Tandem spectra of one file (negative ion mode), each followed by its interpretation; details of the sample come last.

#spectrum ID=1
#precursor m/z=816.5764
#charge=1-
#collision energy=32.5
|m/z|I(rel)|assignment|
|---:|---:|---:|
|279.2325|100|C18H31O2-|
|255.2331|48|C16H31O2-|
|78.9577|15||
|331.2642|13|C22H35O2-|
|59.0123|12||
|787.9174|8||
|177.0915|8|C11H13O2-|
|207.9240|7||
|366.2244|7||
|711.7842|7||
Call: Ion formula probably C44H83NO10P-. Class: Glycerophospholipids. Elutes at 3.4 min.

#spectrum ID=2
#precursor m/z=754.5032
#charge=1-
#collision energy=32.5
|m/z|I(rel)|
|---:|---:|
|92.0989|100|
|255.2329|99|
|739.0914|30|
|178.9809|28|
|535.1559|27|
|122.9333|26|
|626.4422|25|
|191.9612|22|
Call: Ion formula probably C41H73NO9P-. Some main peaks are unassigned, so the spectrum may be mixed. Elutes at 3.1 min.

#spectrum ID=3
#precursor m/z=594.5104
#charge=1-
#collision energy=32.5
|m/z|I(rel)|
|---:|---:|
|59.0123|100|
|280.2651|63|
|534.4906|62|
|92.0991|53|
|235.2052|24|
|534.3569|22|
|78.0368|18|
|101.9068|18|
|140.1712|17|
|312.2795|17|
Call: Ion formula probably C36H68NO5-. A better scan would help confirm this. Some main peaks are unassigned, so the spectrum may be mixed. Elutes at 3.4 min.

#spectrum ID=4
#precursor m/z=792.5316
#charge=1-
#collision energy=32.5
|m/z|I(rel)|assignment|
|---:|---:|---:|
|279.2332|100||
|255.2320|44|C16H31O2-|
|92.1022|15||
|281.2491|7||
|78.9577|7||
|302.9988|5||
|168.0424|5||
|60.8943|5||
|98.1282|4||
|108.0036|4||
Call: A weak lead: PC 34:2, C42H80NO8P, [M+Cl]-. Elutes at 3.3 min.

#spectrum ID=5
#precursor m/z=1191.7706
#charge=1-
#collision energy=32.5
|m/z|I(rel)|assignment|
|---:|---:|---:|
|221.1543|100|C14H21O2-|
|277.1807|65|C17H25O3-|
|751.4387|35|C44H63O10-|
|389.2327|34|C23H33O5-|
|92.1037|33||
|607.3987|32||
|969.6069|31|C59H85O11-|
|205.1590|29|C14H21O-|
|915.5972|27|C56H83O10-|
|92.0976|23||
Call: Ion formula probably C73H107O13-. Elutes at 3.3 min.

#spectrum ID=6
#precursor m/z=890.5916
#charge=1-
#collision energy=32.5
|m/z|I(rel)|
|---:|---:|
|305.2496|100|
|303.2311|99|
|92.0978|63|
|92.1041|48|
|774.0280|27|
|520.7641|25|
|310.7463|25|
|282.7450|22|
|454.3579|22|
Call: Ion formula probably C50H85NO10P-. Elutes at 3.3 min.

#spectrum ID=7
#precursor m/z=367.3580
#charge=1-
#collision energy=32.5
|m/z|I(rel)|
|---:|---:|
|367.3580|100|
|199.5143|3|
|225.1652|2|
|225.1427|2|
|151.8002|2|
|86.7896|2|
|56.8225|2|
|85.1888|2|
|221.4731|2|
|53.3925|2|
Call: Ion formula probably C24H47O2-. May be an in-source fragment. Elutes at 3.4 min.

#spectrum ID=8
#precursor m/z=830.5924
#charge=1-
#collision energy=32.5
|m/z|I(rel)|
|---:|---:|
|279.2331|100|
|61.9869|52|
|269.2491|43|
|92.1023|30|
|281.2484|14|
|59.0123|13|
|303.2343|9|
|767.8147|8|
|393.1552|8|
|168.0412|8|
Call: Ion formula probably C45H85NO10P-. The call may need more than this one scan. Elutes at 3.4 min.

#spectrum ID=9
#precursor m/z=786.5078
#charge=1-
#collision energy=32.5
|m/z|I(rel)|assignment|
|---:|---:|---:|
|303.2328|100|C20H31O2-|
|78.9576|9||
|259.2435|9||
|140.0100|6||
|92.0984|5||
|196.0375|5||
|279.2337|5||
|59.0124|5||
|327.2352|4||
|500.2749|3||
Call: Probably PE 38:5, C43H76NO8P, as [M+Na-2H]-. Another ion of the same compound would help confirm this. Elutes at 3.3 min.

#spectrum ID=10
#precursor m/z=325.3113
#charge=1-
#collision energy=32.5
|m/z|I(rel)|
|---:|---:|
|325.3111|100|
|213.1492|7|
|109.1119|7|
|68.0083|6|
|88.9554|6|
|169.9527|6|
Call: Ion formula probably C21H41O2-. Elutes at 3.2 min.

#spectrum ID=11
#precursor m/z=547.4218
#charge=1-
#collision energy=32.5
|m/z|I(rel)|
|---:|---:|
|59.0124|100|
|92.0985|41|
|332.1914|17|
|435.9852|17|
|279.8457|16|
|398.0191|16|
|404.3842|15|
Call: Ion formula probably C30H59O8-. Elutes at 3.3 min.

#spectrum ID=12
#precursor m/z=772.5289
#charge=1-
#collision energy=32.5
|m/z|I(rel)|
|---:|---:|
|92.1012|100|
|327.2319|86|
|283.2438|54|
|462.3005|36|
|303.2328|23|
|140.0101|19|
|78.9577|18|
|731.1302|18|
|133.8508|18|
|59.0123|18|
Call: Ion formula probably C45H75NO7P-. Another ion of the same compound would help confirm this. Elutes at 3.4 min.

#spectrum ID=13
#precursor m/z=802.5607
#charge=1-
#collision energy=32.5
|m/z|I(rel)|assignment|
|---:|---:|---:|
|279.2330|100|C18H31O2-|
|241.2171|26|C15H29O2-|
|676.9371|9||
|386.0641|8||
|539.8732|8||
|245.2929|8||
|59.0124|7||
Call: Ion C43H81NO10P-, likely [M+HCOO]- of C42H80NO8P; structure open. Elutes at 3.3 min.

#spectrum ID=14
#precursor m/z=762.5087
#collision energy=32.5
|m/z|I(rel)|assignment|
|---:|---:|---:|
|303.2331|100|C20H31O2-|
|78.9575|93||
|168.0422|71|C4H11NO4P-|
|279.2332|59||
|688.5493|53||
|140.0108|22|C2H7NO4P-|
|92.0977|10||
|687.5475|10||
|92.1035|10||
|59.0124|10||
Call: Probably PE 38:6, C43H74NO8P, as [M-H]-. A better scan would help confirm this. The spectrum may be mixed. Elutes at 3.3 min.

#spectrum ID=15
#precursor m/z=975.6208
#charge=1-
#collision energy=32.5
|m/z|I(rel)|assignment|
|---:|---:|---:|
|277.1798|100|C17H25O3-|
|697.4314|55|C41H61O9-|
|607.4017|51|C31H59O11-|
|622.6723|44||
|759.3910|40||
|335.2122|40||
|176.2170|34||
Call: Tentatively CC(C)(C)c1cc(CCC(=O)OCC(CO)(COC(=O)CCc2cc(C(C)(C)C)c(O)c(C(C)(C)C)c2)COC(=O)CCc2cc(C(C)(C)C)c(O)c(C(C)(C)C)c2)cc(C(C)(C)C)c1O (C56H84O10, [M+CH3COO]-). Another ion of the same compound would help confirm this. Elutes at 3.1 min.

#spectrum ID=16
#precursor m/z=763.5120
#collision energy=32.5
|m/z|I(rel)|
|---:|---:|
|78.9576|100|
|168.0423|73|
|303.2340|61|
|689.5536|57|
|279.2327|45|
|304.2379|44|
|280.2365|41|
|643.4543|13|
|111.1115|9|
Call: Ion formula probably C43H73NO8P-. What was isolated is the M+1 isotope of that ion. Elutes at 3.3 min.

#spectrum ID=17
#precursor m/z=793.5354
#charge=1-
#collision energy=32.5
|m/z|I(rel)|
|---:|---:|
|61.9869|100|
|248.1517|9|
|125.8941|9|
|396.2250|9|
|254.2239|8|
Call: Ion formula probably C42H80ClNO8P-. What was isolated is the M+1 isotope of that ion. Elutes at 3.3 min.

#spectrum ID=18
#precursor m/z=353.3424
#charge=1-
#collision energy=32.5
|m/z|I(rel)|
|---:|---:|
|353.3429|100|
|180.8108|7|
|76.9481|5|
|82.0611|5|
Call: Ion formula probably C23H45O2-. Elutes at 3.3 min.

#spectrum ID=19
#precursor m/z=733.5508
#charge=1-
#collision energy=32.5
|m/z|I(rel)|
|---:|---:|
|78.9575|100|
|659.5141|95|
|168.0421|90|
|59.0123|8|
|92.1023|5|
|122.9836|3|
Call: Ion formula C39H78N2O8P-; adduct and structure open. Elutes at 3.1 min.

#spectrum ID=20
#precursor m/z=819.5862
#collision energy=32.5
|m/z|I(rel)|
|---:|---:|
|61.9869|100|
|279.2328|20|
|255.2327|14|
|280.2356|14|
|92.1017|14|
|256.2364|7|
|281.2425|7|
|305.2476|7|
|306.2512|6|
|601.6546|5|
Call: Ion formula probably C43H84N2O10P-. Another ion of the same compound would help confirm this. Some main peaks are unassigned, so the spectrum may be mixed. The spectrum may be mixed. Elutes at 3.4 min.

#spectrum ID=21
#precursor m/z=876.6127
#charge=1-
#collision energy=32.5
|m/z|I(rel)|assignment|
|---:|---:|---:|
|327.2313|100|C22H31O2-|
|492.3464|51|C32H46NO3-|
|116.9711|47||
|78.9576|44||
|116.9267|44||
|521.7199|41||
|264.1881|36||
Call: A weak lead: PS O-44:6, C50H88NO9P, [M-H]-. Elutes at 3.4 min.

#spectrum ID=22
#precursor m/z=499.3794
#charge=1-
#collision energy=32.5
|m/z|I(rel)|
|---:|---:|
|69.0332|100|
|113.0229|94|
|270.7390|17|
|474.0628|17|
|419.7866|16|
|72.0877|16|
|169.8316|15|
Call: Ion formula probably C32H51O4-. Some main peaks are unassigned, so the spectrum may be mixed. Elutes at 3.1 min.

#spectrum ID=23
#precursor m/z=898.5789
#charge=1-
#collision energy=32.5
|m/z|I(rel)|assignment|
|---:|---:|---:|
|141.0156|100|C4H6NaO4-|
|760.4641|14||
|92.1022|14||
|116.9273|12||
|564.3884|11||
|594.0190|11||
|126.8568|11||
|422.8409|11||
|80.9862|10||
Call: Ion formula probably C46H86NNaO12P-. Another ion of the same compound would help confirm this. Elutes at 3.3 min.

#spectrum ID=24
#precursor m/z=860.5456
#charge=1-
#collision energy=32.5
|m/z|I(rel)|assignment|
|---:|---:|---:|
|333.2802|100||
|152.9946|73||
|78.9575|49||
|469.2720|30||
|303.2326|22|C20H31O2-|
|676.6298|14||
|606.3809|13||
|410.6967|13||
|653.1213|13||
|75.0209|12||
Call: Ion formula probably C46H80NNaO10P-. Another ion of the same compound would help confirm this. Elutes at 3.2 min.

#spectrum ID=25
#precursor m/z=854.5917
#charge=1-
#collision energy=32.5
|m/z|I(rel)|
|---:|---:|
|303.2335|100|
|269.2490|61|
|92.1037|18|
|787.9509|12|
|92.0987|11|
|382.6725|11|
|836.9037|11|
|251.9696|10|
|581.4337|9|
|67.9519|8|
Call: Ion formula C47H85NO10P-; adduct and structure open. A better scan would help confirm this. Elutes at 3.4 min.

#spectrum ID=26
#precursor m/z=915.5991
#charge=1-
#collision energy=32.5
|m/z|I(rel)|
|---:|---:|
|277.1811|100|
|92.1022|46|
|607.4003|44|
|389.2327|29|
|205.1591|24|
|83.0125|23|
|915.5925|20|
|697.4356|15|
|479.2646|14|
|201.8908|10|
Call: Ion formula C56H83O10-; adduct and structure open. Elutes at 3.3 min.

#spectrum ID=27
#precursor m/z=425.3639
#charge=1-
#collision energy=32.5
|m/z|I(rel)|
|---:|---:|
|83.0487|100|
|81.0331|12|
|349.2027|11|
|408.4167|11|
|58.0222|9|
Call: Ion formula probably C26H49O4-. Some main peaks are unassigned, so the spectrum may be mixed. Elutes at 3.2 min.

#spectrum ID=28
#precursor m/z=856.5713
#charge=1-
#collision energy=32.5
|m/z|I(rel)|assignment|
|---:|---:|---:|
|152.9947|100|C3H6O5P-|
|303.2323|75|C20H31O2-|
|542.7108|67||
|81.0811|51||
|87.1178|49|C6H15-|
|62.9575|48||
Call: Ion formula probably C46H83NO11P-. Class: Glycerophospholipids. The spectrum may be mixed. Elutes at 3.1 min.

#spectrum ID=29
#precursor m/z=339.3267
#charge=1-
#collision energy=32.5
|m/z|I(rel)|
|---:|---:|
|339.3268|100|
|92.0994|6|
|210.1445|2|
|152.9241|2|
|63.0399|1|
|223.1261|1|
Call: Ion formula probably C22H43O2-. Elutes at 3.2 min.

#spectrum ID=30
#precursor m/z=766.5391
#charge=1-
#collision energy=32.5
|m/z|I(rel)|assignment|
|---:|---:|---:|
|303.2327|100|C20H31O2-|
|255.2331|77|C16H31O2-|
|92.1007|31||
|259.2427|21|C19H31-|
|655.3055|12||
|689.7325|12||
|78.9576|11||
|239.1117|10||
|537.6429|9||
Call: Tentatively CCC=CCC=CCC=CCC=CCCCCCCC(=O)OCC(COP(=O)(O)OCCN(C)C)OC(=O)CCCCCCCCCCCCCCC or a related isomer (C43H78NO8P, [M-H]-). Class: Glycerophospholipids. Elutes at 3.3 min.
Possible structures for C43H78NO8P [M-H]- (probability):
- CCCCCC=CCC=CCC=CCC=CCCCC(=O)OC(COC(=O)CCCCCCCCCCCCCCC)COP(=O)(O)OCCN(C)C: 0.17
- CCC=CCC=CCC=CCC=CCCCCCCC(=O)OCC(COP(=O)(O)OCCN(C)C)OC(=O)CCCCCCCCCCCCCCC: 0.06
- other: 0.77

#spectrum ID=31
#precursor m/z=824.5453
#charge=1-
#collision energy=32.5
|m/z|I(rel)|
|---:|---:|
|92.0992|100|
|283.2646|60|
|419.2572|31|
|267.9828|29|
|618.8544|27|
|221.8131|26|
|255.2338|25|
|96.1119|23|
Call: Ion formula probably C43H80NNaO10P-. Another ion of the same compound would help confirm this. Some main peaks are unassigned, so the spectrum may be mixed. Elutes at 3.3 min.

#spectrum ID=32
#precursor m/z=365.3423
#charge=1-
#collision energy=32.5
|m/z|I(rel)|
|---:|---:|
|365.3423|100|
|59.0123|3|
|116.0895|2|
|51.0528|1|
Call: Ion formula probably C24H45O2-. Elutes at 3.3 min.

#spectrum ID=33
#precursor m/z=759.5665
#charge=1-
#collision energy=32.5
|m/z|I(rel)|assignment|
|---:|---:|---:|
|78.9576|100||
|168.0421|79|C4H11NO4P-|
|685.5289|74|C38H74N2O6P- (loss of C3H6O2)|
|59.0123|4||
|92.1030|4||
Call: Ion formula C41H80N2O8P-; adduct and structure open. Elutes at 3.2 min.

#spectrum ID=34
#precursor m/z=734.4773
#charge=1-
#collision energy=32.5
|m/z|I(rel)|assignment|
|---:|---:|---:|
|303.2329|100|C20H31O2-|
|92.0985|61||
|251.2003|49|C16H27O2-|
|463.4207|25||
|176.1438|24|C12H18N-|
|637.1521|23||
|296.1100|23||
Call: Probably PE 36:6, C41H70NO8P, as [M-H]-. Elutes at 3.2 min.

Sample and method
Organism: Homo sapiens
MS platform: Thermo Q Exactive Orbitrap
Study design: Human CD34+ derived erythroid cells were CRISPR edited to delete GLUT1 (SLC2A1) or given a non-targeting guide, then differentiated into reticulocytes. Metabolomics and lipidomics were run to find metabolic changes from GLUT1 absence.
This injection: method: lipidomics, negative mode; extract: MeOH:MeCN:H2O (5:3:2); material: cultured CD34+-derived reticulocytes
Dataset: Complete absence of GLUT1 does not impair human terminal erythroid differentiation
